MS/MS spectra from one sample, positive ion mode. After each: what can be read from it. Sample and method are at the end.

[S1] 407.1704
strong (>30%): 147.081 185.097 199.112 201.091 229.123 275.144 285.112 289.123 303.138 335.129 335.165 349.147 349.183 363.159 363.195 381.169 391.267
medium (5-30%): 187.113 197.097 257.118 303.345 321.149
Ion C21H27O8+, likely [M+H]+ of C21H26O8; structure open. A better scan would help confirm this. It comes off at 9.8 min.
Peak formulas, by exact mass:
335.129 C21H19O4+ (H8O4 lost)
289.123 C20H17O2+
285.112 C17H17O4+
275.144 C20H19O+
257.118 C16H17O3+
229.123 C15H17O2+
201.091 C13H13O2+
199.112 C14H15O+
197.097 C14H13O+
187.113 C13H15O+
185.097 C13H13O+
147.081 C10H11O+
Ranked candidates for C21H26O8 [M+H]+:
0.21 Ailantinol A, COC(=O)C(C)C1CC(=O)OC2CC3C(C)=CC(=O)C(O)C3(C)C3C(=O)OCC213
0.79 none of these

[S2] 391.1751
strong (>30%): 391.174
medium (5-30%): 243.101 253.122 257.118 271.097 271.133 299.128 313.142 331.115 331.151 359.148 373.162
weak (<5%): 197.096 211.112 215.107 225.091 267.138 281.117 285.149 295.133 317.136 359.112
Ion C21H27O7+, likely [M+H]+ of C21H26O7; structure open. It comes off at 9.7 min.
Peak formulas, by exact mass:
391.174 C21H27O7+ precursor
299.128 C18H19O4+ (C3H8O3 lost)
295.133 C19H19O3+ (C2H8O4 lost)
285.149 C18H21O3+
281.117 C18H17O3+
271.133 C17H19O3+
271.097 C16H15O4+
267.138 C18H19O2+
257.118 C16H17O3+
243.101 C15H15O3+
225.091 C15H13O2+
215.107 C14H15O2+
211.112 C15H15O+
197.096 C14H13O+

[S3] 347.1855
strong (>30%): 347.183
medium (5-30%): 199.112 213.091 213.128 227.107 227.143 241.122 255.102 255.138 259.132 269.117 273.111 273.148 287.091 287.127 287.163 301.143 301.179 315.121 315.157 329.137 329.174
No formula scored well. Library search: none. It comes off at 9.7 min.

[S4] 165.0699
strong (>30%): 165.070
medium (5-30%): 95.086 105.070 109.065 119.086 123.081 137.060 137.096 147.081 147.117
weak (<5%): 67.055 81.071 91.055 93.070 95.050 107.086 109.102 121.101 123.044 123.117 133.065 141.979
Fragments with one fitting formula: 91.055 C7H7+. No formula scored well. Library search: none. It comes off at 9.7 min.

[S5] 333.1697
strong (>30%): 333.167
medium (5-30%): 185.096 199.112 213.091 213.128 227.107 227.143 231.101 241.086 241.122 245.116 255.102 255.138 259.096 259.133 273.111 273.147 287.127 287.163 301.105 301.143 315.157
Neutral losses: CH4O to 301.143. No formula scored well. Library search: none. It comes off at 9.7 min.

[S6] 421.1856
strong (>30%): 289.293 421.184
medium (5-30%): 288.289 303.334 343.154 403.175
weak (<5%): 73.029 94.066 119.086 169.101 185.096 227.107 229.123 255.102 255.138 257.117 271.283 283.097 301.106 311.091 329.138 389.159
Neutral losses: H2O to 403.175. Fragments with one fitting formula: 169.101 C13H13+, 119.086 C9H11+, 94.066 C6H8N+, 73.029 C3H5O2+. No formula scored well. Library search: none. It comes off at 9.8 min.

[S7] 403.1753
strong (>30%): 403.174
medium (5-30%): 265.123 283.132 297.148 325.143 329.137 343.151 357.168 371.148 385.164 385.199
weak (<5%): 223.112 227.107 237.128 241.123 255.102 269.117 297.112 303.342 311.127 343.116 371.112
Ion C22H27O7+, likely [M+H]+ of C22H26O7; structure open. It comes off at 9.8 min.
Peak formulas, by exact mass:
403.174 C22H27O7+ precursor
325.143 C20H21O4+ (C2H6O3 lost)
297.148 C19H21O3+
297.112 C18H17O4+
265.123 C18H17O2+
255.102 C16H15O3+
241.123 C16H17O2+
237.128 C17H17O+
227.107 C15H15O2+
223.112 C16H15O+

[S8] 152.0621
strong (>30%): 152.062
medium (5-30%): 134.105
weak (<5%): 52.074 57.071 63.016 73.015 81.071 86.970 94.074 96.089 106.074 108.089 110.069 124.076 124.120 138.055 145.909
No formula scored well. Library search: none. It comes off at 9.7 min.

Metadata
Listed for the study as a whole: Synechococcus, environmental samples
Mass spectrometer: Orbitrap QExactive HF
Preparation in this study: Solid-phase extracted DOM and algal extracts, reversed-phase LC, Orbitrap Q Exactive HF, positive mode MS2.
Material: mixture of algal extract and marine DOM
Dataset: DOM Interlab-LCMS 2021 - lab15
Repository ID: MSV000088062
